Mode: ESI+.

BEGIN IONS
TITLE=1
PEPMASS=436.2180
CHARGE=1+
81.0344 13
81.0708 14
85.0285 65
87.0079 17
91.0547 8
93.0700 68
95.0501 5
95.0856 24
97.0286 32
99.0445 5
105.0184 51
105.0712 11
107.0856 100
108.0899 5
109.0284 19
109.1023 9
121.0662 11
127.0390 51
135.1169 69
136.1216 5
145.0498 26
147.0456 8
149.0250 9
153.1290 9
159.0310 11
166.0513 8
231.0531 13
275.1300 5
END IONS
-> Formula candidates: C19H34NO10+ 0.58. Assuming C19H34NO10+: fragments: 145.0498 C6H9O4+, 135.1169 C10H15+, 127.0390 C6H7O3+, 109.0284 C6H5O2+, 107.0856 C8H11+, 105.0184 C3H5O4+, 99.0445 C5H7O2+, 97.0286 C5H5O2+, 95.0856 C7H11+, 95.0501 C6H7O+, 93.0700 C7H9+, 91.0547 C7H7+, 87.0079 C3H3O3+, 85.0285 C4H5O2+, 81.0708 C6H9+, 81.0344 C5H5O+. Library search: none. RT 2.5 min.

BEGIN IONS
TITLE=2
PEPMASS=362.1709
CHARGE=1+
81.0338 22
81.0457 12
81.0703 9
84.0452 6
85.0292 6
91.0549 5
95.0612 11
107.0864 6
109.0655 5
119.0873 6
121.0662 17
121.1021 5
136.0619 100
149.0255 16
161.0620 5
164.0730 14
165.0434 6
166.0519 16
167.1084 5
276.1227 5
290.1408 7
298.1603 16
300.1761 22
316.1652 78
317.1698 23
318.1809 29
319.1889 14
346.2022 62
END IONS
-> Neutral losses: CO2 to 318.1809, CH2O2 to 316.1652. Small ions: 107.0864 C8H11+, 95.0612 C5H7N2+, 91.0549 C7H7+, 85.0292 C4H5O2+, 84.0452 C4H6NO+, 81.0703 C6H9+, 81.0457 C4H5N2+, 81.0338 C5H5O+. No confident formula. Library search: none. RT 2.5 min.

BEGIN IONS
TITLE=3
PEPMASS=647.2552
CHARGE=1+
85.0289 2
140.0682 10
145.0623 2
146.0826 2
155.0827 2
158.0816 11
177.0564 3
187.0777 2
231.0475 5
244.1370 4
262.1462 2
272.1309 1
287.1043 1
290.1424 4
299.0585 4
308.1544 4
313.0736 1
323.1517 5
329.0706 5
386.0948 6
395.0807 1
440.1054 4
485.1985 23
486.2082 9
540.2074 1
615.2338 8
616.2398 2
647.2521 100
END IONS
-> Tentative composition C27H44NaO16+. This scan alone may not settle the call. RT 2.6 min.

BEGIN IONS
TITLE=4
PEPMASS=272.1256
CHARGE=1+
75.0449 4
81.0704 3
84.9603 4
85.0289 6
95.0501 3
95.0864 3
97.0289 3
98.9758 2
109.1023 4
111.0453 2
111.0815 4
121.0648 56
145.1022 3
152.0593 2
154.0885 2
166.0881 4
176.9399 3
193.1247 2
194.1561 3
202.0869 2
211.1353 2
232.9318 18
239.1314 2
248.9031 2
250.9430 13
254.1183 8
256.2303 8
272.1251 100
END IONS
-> C14H19NNaO3+; most likely C14H19NO3 as [M+Na]+. No structure assigned. RT 2.6 min.
Assigned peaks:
75.0449: C3H7O2+
81.0704: C6H9+
85.0289: C4H5O2+
95.0501: C6H7O+
95.0864: C7H11+
97.0289: C5H5O2+
121.0648: C8H9O+
145.1022: C11H13+
272.1251: C14H19NNaO3+ precursor

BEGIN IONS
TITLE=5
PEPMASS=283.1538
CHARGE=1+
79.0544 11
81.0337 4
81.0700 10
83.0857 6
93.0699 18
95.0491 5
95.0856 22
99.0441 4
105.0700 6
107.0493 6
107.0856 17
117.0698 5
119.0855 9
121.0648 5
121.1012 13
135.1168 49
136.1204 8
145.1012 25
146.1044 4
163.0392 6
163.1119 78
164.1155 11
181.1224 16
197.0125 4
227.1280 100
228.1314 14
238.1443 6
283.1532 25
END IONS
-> C15H23O5+; most likely C15H22O5 as [M+H]+. No structure assigned. RT 2.7 min.
Assigned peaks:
79.0544: C6H7+
81.0700: C6H9+
83.0857: C6H11+
93.0699: C7H9+
95.0491: C6H7O+
95.0856: C7H11+
105.0700: C8H9+
107.0493: C7H7O+
107.0856: C8H11+
117.0698: C9H9+
119.0855: C9H11+
121.0648: C8H9O+
135.1168: C10H15+
145.1012: C11H13+
163.1119: C11H15O+
181.1224: C11H17O2+
227.1280: C12H19O4+ (loss of C3H4O)
283.1532: C15H23O5+ precursor

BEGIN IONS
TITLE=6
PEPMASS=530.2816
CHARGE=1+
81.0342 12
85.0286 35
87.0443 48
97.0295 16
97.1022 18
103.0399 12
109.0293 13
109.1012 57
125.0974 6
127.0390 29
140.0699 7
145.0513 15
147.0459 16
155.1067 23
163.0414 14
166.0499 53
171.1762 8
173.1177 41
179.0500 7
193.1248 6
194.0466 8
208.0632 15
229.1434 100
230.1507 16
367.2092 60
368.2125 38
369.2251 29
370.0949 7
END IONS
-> Small ions: 173.1177 C9H17O3+, 109.1012 C8H13+, 109.0293 C6H5O2+, 103.0399 C4H7O3+, 97.1022 C7H13+, 87.0443 C4H7O2+, 85.0286 C4H5O2+, 81.0342 C5H5O+. No confident formula. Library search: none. RT 2.7 min.

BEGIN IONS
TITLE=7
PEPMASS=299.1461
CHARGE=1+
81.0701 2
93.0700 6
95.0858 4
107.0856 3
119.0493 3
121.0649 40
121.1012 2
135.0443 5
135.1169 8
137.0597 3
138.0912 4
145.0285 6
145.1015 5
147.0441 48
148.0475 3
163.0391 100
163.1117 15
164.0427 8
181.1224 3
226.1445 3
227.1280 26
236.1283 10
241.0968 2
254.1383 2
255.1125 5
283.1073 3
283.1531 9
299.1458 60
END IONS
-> Small ions: 135.1169 C10H15+, 93.0700 C7H9+. No confident formula. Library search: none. RT 2.8 min.

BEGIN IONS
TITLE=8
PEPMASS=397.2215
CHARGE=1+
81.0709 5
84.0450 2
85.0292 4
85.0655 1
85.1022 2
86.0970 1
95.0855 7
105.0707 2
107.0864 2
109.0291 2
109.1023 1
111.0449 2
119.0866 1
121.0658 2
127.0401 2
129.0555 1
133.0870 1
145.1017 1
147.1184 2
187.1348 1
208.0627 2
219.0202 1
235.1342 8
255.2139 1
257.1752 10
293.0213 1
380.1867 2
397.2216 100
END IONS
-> Small ions: 145.1017 C11H13+, 129.0555 C6H9O3+, 121.0658 C8H9O+, 111.0449 C6H7O2+, 109.0291 C6H5O2+, 107.0864 C8H11+, 105.0707 C8H9+, 95.0855 C7H11+, 86.0970 C5H12N+, 85.1022 C6H13+, 85.0655 C5H9O+, 85.0292 C4H5O2+, 84.0450 C4H6NO+, 81.0709 C6H9+. Often a marker: 84.0450 (glutamate or glutamine fragment); isomers are possible. No confident formula. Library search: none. RT 2.8 min.

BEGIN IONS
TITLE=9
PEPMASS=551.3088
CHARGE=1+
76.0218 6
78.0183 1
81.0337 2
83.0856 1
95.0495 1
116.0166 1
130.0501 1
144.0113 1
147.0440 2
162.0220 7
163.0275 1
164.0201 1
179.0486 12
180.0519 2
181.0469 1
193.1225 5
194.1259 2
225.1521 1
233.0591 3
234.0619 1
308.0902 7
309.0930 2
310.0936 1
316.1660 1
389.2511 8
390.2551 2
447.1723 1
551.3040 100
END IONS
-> Small ions: 130.0501 C5H8NO3+, 95.0495 C6H7O+, 83.0856 C6H11+, 81.0337 C5H5O+. No confident formula. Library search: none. RT 2.8 min.

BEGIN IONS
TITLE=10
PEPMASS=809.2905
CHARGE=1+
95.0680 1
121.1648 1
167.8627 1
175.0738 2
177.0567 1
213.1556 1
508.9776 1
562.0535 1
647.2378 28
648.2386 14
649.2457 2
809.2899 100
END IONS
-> C42H46N2NaO13+; most likely C42H46N2O13 as [M+Na]+. No structure assigned. Class: Lignan glycosides. Another ion of the same compound would help confirm this. RT 2.9 min.
Assigned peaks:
175.0738: C9H12NaO2+
649.2457: C39H37O9+
809.2899: C42H46N2NaO13+ precursor

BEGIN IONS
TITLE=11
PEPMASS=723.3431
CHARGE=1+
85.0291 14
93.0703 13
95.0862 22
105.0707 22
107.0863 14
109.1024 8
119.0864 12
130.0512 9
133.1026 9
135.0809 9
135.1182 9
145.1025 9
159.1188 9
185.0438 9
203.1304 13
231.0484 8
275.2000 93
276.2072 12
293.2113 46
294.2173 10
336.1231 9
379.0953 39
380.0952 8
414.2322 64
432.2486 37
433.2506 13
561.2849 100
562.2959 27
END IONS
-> Small ions: 135.0809 C9H11O+, 119.0864 C9H11+, 107.0863 C8H11+, 105.0707 C8H9+, 95.0862 C7H11+, 93.0703 C7H9+, 85.0291 C4H5O2+. No confident formula. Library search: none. RT 2.9 min.

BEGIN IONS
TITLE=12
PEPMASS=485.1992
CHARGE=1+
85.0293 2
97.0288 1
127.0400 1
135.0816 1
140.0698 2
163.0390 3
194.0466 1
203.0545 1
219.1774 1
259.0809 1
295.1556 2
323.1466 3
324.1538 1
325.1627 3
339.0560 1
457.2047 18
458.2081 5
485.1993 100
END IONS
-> Tentative composition C21H34NaO11+. This scan alone may not settle the call. RT 3.0 min.
Assigned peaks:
85.0293: C4H5O2+
163.0390: C9H7O3+
259.0809: C11H15O7+
295.1556: C16H23O5+
323.1466: C15H24NaO6+
457.2047: C20H34NaO10+ (loss of CO)
485.1993: C21H34NaO11+ precursor

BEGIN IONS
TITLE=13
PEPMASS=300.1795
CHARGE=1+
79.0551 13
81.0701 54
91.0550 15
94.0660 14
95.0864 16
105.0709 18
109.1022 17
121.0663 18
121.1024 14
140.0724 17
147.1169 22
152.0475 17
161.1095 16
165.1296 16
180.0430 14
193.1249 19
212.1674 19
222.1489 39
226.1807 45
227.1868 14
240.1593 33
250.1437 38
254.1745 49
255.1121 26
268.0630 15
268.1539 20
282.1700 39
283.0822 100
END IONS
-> Tentative composition C15H26NO5+. RT 3.0 min.
Assigned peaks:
79.0551: C6H7+
81.0701: C6H9+
91.0550: C7H7+
94.0660: C6H8N+
95.0864: C7H11+
109.1022: C8H13+
147.1169: C11H15+
152.0475: C8H8O3+•
222.1489: C13H20NO2+ (loss of C2H6O3)
226.1807: C13H24NO2+ (loss of C2H2O3)
240.1593: C13H22NO3+ (loss of C2H4O2)
250.1437: C14H20NO3+ (loss of CH6O2)
254.1745: C14H24NO3+ (loss of CH2O2)
268.1539: C14H22NO4+ (loss of CH4O)
282.1700: C15H24NO4+ (loss of H2O)

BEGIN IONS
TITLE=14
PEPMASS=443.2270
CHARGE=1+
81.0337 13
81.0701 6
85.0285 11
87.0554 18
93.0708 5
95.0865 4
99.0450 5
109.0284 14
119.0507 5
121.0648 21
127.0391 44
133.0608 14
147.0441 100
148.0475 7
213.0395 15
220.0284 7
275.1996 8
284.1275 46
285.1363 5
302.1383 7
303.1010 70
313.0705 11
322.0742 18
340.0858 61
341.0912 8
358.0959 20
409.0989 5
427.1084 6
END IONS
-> Tentative composition C22H35O9+. This scan alone may not settle the call. RT 3.1 min.

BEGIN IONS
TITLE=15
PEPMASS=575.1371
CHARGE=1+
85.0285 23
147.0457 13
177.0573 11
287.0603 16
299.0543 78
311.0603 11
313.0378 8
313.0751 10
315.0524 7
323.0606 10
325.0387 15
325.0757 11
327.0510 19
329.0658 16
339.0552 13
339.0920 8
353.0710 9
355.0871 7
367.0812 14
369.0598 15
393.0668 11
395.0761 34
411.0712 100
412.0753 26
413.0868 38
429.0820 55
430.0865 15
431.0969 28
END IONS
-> C27H27O14+; most likely C27H26O14 as [M+H]+. No structure assigned. Class: Flavonoids. RT 3.1 min.
Assigned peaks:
85.0285: C4H5O2+
287.0603: C8H15O11+
299.0543: C16H11O6+
311.0603: C10H15O11+
313.0751: C10H17O11+
323.0606: C11H15O11+
325.0387: C10H13O12+
325.0757: C11H17O11+
327.0510: C17H11O7+
329.0658: C17H13O7+
339.0552: C11H15O12+
339.0920: C12H19O11+
353.0710: C12H17O12+
355.0871: C12H19O12+
367.0812: C20H15O7+
369.0598: C19H13O8+
393.0668: C14H17O13+
395.0761: C21H15O8+
411.0712: C21H15O9+
413.0868: C21H17O9+
429.0820: C21H17O10+
431.0969: C21H19O10+

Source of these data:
Sample origin: Zea mays
MS platform: Q-Exactive
Study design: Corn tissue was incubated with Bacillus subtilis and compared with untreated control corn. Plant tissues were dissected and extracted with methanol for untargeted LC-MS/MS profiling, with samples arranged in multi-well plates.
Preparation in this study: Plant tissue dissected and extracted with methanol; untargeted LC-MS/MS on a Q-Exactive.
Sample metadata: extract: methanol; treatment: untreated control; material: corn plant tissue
Title: Corn-Bacillus Interaction V
Keywords: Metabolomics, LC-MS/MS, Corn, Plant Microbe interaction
